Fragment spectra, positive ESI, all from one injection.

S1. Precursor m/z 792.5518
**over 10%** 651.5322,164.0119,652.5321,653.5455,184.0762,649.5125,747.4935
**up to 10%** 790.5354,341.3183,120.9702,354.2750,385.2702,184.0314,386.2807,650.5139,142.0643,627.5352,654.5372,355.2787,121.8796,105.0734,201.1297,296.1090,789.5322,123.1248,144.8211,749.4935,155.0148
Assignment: Best ion formula, uncertain: C45H79NO8P+. tR 590 s.

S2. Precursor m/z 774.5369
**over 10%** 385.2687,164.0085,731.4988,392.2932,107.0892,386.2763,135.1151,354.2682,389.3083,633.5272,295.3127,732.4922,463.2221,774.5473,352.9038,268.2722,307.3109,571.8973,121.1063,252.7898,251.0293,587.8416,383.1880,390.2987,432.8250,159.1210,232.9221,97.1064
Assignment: Precursor loses C3H6 to 732.4922. tR 797 s.

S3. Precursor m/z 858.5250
**over 10%** 207.9989 [C3H8NNaO6P+],858.5207 [C46H78NNaO10P+ precursor],674.5240,537.3884,771.4958
**up to 10%** 184.0741,209.0022,120.9696,673.5161,651.5425,226.0178,738.4584,455.4110 [C28H55O4+],772.5482,599.5045,140.0743,166.1006,652.5251,381.2908,207.8208,242.1585,497.3244,91.0630,675.6326,677.5716,755.4792 [C39H73NaO10P+],164.0906,293.1817
Assignment: A weak lead: PS 40:6, C46H78NO10P, [M+Na]+. (p = 0.68). tR 556 s.

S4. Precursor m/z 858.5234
**over 10%** 207.9998,858.5201 [C46H78NNaO10P+ precursor],651.5243,673.5229,177.1163,771.4931,97.1102,284.0034,229.9855 [C7H5NO6P+],537.4012,414.2733 [C20H42NNaO4P+],473.3021,652.5282,571.2316,602.2766,183.2099 [C13H27+],208.0319,676.5573,127.1134,229.8258,301.1551,323.1402,184.0778,437.1987,129.0661,675.5269,856.5976,226.0027
Assignment: A weak lead: PS 40:6, C46H78NO10P, [M+Na]+. (p = 0.57). tR 600 s.

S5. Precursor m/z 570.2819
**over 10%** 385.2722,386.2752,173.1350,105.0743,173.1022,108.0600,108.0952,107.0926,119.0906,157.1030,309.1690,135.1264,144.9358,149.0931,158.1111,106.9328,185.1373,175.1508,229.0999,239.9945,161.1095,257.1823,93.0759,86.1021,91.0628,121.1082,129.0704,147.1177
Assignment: Low-mass fragments fit 173.1022 C6H13N4O2+, 147.1177 C11H15+, 129.0704 C10H9+. tR 388 s.

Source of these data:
Organism or sample type: Mus musculus
Instrument: maXis
Run details: extract: methanol-water (1:1); method: extraction methanol-water (1:1); C18 positive ESI; genotype: specific pathogen free; sex: female; health: healthy
Title: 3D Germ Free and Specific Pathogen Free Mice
Keywords: mouse
